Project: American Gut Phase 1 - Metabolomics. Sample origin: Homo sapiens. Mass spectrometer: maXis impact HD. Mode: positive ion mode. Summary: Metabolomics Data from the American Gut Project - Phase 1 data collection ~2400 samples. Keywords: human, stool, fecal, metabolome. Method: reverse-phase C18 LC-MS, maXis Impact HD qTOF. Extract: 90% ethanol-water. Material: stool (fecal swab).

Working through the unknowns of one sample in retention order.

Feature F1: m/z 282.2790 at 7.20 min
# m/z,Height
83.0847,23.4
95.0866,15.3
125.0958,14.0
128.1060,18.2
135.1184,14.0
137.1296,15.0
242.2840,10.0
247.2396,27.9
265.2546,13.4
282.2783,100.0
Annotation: Composition C18H36NO+; not identified further.

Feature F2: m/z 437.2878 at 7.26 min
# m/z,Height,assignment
89.0599,9.6,
98.9834,44.9,
269.2498,5.2,
317.2438,8.7,
319.3015,5.1,
377.2686,18.2,C23H37O4+
378.2682,8.4,
435.3060,15.7,
435.3647,6.8,
437.2888,100.0,C23H42NaO6+ precursor
Annotation: Best ion formula, uncertain: C23H42NaO6+. A better scan would help confirm this. (p = 0.81)

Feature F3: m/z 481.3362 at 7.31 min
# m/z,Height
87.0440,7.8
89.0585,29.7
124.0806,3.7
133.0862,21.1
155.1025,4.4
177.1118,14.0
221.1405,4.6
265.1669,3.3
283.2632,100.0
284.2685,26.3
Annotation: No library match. Ranked ion formulas (unconfirmed): C24H49O9+ 0.22. Small ions: 133.0862 C6H13O3+, 87.0440 C4H7O2+.

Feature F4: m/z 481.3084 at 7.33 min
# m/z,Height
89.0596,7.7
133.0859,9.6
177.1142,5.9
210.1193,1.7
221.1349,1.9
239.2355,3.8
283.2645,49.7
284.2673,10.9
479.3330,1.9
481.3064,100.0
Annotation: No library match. Formula: undetermined. Small ions: 133.0859 C6H13O3+, 89.0596 C4H9O2+.

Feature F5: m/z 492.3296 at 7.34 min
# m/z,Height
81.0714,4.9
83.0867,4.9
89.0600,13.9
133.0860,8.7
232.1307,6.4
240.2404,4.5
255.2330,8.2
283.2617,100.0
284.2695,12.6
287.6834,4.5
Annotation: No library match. Formula: undetermined. Small ions: 133.0860 C6H13O3+, 89.0600 C4H9O2+.

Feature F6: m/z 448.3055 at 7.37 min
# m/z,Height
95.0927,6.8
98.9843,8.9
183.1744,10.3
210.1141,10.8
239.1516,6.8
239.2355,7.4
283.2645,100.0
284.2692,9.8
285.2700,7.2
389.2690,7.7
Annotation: Best ion formula, uncertain: C26H42NO5+.

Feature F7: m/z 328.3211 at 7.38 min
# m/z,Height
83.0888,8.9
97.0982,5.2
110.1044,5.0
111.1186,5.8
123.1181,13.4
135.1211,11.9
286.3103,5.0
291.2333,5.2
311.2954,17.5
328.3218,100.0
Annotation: Ion C20H42NO2+, likely [M+H]+ of C20H41NO2; structure open.

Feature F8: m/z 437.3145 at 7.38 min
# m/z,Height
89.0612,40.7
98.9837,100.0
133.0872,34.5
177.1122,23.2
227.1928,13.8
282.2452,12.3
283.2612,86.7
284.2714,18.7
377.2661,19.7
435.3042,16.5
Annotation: Best ion formula, uncertain: C28H41N2O2+. A better scan would help confirm this.

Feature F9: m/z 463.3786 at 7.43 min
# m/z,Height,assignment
135.0795,6.2,
149.0963,8.2,C10H13O+
163.1128,6.5,C11H15O+
165.0902,67.2,C10H13O2+
177.0923,9.2,
205.1218,15.7,C13H17O2+
219.1355,6.2,
231.1384,6.5,C15H19O2+
427.3580,100.0,C29H47O2+
428.3595,32.7,
Annotation: Composition C29H51O4+; not identified further. A better scan would help confirm this. (p = 0.96)

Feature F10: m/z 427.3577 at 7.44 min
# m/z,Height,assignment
135.1100,8.6,
149.0974,14.1,
165.0919,91.7,C10H13O2+
166.0952,12.1,
189.0891,11.0,
205.1225,11.5,C13H17O2+
231.1351,8.6,
322.3120,10.5,
399.3281,9.5,
427.3578,100.0,C29H47O2+ precursor
Annotation: Ion C29H47O2+, likely [M+H]+ of C29H46O2; structure open. Class: Prenol lipids. (p = 0.83).
Structure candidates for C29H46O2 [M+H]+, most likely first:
  CC(C)=CCCC(C)=CCCC(C)CCCC1(C)CCc2c(C)c(O)c(C)c(C)c2O1 (0.21)
  C=CC(C(C)CCC=C(C)CCCC(C)C)C1(C)CCc2c(C)c(O)c(C)c(C)c2O1 (0.15)
  Cc1c(C)c2c(c(C)c1O)CCC(C)(CCCC(C)CC=CC(C)C=CCC(C)C)O2 (0.12)
  something else (0.52)

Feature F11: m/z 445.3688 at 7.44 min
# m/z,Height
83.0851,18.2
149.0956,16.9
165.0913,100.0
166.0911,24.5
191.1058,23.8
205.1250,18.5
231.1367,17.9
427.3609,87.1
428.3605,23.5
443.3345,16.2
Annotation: Composition C29H49O3+; not identified further. A better scan would help confirm this.

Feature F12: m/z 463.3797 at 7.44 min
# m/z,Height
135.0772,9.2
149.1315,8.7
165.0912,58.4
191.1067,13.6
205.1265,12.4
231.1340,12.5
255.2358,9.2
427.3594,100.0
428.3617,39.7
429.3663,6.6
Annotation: Best ion formula, uncertain: C29H51O4+. A better scan would help confirm this.

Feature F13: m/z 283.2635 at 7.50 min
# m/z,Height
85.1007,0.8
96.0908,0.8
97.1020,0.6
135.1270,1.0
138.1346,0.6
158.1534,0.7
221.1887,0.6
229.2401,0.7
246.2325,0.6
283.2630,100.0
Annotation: Composition C18H35O2+; not identified further. A better scan would help confirm this.

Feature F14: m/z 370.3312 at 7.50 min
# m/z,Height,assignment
86.0963,54.5,C5H12N+
87.1021,9.9,
132.1022,100.0,C6H14NO2+
154.1270,3.8,
257.2342,8.5,
283.2723,4.4,
308.2526,5.1,
324.3285,4.7,
326.2945,5.0,
352.3263,7.6,
Annotation: Composition C22H44NO3+; not identified further. A better scan would help confirm this. (p = 0.98)

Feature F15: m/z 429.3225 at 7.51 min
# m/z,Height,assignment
89.0616,10.5,
97.1037,6.5,
151.1145,6.3,
155.0949,7.4,
165.0902,14.1,C10H13O2+
167.0715,5.8,
221.1352,5.3,
283.2639,100.0,C18H35O2+
427.2990,13.4,
429.3222,65.0,C24H45O6+ precursor
Annotation: Best ion formula, uncertain: C24H45O6+. A better scan would help confirm this. (p = 0.79)

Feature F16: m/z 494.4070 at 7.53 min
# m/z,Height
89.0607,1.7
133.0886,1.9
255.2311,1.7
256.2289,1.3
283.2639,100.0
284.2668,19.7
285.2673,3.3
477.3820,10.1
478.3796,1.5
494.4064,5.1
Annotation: Composition C26H56NO7+; not identified further. Some main peaks are unassigned, so the spectrum may be mixed.

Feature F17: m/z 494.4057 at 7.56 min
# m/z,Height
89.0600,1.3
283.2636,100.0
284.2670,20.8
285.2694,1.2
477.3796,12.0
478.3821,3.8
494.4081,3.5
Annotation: Composition C26H56NO7+; not identified further. Some main peaks are unassigned, so the spectrum may be mixed.

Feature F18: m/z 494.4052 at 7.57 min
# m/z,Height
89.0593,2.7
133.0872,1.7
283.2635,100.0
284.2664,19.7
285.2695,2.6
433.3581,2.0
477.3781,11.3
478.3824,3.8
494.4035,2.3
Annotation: Composition C26H56NO7+; not identified further. Some main peaks are unassigned, so the spectrum may be mixed.

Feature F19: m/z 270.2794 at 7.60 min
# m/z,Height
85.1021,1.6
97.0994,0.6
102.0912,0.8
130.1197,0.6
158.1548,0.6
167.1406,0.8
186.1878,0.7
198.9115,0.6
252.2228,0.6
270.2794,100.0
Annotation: Tentatively N-dodecylpentanamide, CCCCCCCCCCCCNC(=O)CCCC or a related isomer (C17H35NO, [M+H]+).

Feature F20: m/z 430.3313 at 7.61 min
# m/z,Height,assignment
81.0710,5.2,
120.0808,41.2,C8H10N+
149.0612,7.3,
166.0867,100.0,C9H12NO2+
167.0868,6.8,
283.2625,87.3,C18H35O2+
284.2636,6.3,
309.2781,5.8,C20H37O2+
428.2957,5.2,
430.3336,9.3,C27H44NO3+ precursor
Annotation: Composition C27H44NO3+; not identified further. A better scan would help confirm this. (p = 0.97)

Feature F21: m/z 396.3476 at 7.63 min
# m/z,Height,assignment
86.0957,35.5,C5H12N+
97.0997,8.0,
132.1012,100.0,C6H14NO2+
133.1038,5.9,
149.1356,4.0,
209.1997,3.9,
265.2493,4.4,
350.3442,8.5,
378.3421,10.9,
396.3477,34.2,C24H46NO3+ precursor
Annotation: Tentatively the lipid FA 18:1 amide of leucine (C24H45NO3, [M+H]+). A better scan would help confirm this. (p = 0.54)

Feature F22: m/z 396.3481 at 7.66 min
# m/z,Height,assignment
80.9768,3.0,
81.0708,5.4,C6H9+
86.0959,93.7,C5H12N+
132.1020,100.0,C6H14NO2+
133.1025,8.5,
265.2539,6.5,
350.3386,4.6,
351.3491,3.1,
373.2347,3.1,
396.3489,41.3,C24H46NO3+ precursor
Annotation: Tentatively the lipid FA 18:1 amide of leucine (C24H45NO3, [M+H]+). A better scan would help confirm this. (p = 0.54)

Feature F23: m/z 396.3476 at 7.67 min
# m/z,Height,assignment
86.0960,37.7,C5H12N+
95.0853,5.1,C7H11+
109.1014,2.6,
132.1017,100.0,C6H14NO2+
133.1065,10.0,
265.2506,5.3,
266.2586,2.4,
350.3454,7.2,
378.3330,5.6,
396.3456,27.2,C24H46NO3+ precursor
Annotation: Ion C24H46NO3+, likely [M+H]+ of C24H45NO3; structure open. Class: Carboxylic acids and derivatives. (p = 0.98)

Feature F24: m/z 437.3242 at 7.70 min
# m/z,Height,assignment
98.9840,10.7,
116.9954,1.6,
156.1473,0.6,
377.2654,0.7,C21H38NaO4+
435.3107,0.6,
437.3239,100.0,C24H46NaO5+ precursor
Annotation: Best ion formula, uncertain: C24H46NaO5+. Another ion of the same compound would help confirm this. (p = 0.58)

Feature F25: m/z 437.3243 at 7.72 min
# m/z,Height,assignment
89.0605,0.9,
98.9843,22.3,
116.9956,2.1,
138.0978,0.8,
149.1319,0.9,C11H17+
163.1535,0.8,
267.1768,1.3,
348.7345,0.8,
435.3957,1.0,
437.3238,100.0,C24H46NaO5+ precursor
Annotation: Best ion formula, uncertain: C24H46NaO5+. Another ion of the same compound would help confirm this. (p = 0.69)

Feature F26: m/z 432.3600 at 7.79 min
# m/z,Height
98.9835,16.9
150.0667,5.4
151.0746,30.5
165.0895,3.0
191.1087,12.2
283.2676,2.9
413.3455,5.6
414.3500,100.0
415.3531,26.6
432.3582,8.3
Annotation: Best ion formula, uncertain: C26H46N3O2+. A better scan would help confirm this.

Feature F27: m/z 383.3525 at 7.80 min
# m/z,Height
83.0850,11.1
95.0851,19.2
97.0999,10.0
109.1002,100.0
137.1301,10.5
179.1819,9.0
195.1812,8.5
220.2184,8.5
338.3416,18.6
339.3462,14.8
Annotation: Best ion formula, uncertain: C24H47O3+.

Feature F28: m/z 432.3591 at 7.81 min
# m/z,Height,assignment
85.1029,6.8,
89.0590,7.1,
98.9839,38.1,
150.0698,21.3,
151.0747,61.6,C9H11O2+
152.0797,9.4,
191.1077,17.8,C12H15O2+
414.3472,100.0,C26H44N3O+
415.3487,39.7,
432.3626,19.7,C26H46N3O2+ precursor
Annotation: Best ion formula, uncertain: C26H46N3O2+. A better scan would help confirm this. (p = 0.78)

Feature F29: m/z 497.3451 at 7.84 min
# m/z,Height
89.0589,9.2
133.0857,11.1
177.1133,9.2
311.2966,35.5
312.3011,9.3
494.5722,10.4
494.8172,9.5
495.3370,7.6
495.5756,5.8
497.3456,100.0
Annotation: Best ion formula, uncertain: C26H50NaO7+. Another ion of the same compound would help confirm this.

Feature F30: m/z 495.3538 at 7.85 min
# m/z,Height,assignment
89.0600,18.8,
133.0856,26.2,
171.1381,5.0,C10H19O2+
177.1139,19.7,
199.1218,3.9,
199.1687,4.0,C12H23O2+
221.1383,6.3,
298.2865,6.8,
311.2945,100.0,C20H39O2+
312.2975,22.5,
Annotation: Best ion formula, uncertain: C24H52N2O6P+. A better scan would help confirm this. (p = 0.70)

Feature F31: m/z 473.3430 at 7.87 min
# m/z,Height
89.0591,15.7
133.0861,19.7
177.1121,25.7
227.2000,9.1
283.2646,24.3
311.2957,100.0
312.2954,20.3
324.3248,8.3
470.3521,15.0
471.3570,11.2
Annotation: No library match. Formula: undetermined. Small ions: 133.0861 C6H13O3+.

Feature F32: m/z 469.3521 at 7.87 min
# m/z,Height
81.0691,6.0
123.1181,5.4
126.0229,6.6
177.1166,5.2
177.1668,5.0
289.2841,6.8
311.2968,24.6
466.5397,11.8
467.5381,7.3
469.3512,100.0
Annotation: Best ion formula, uncertain: C27H49O6+. A better scan would help confirm this.

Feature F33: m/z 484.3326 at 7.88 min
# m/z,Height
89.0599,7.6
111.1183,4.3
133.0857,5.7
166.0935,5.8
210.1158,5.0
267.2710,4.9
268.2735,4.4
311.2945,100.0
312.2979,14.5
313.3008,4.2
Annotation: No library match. Formula: undetermined. Small ions: 133.0857 C6H13O3+, 89.0599 C4H9O2+.

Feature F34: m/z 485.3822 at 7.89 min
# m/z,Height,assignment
89.0601,4.3,
95.0858,2.1,C7H11+
133.0871,2.1,
144.0761,2.5,
166.0931,3.6,
173.1562,2.2,
267.2727,2.2,
311.2953,36.7,C20H39O2+
312.2982,6.6,
485.3824,100.0,C28H53O6+ precursor
Annotation: Best ion formula, uncertain: C28H53O6+. A better scan would help confirm this. (p = 0.78)
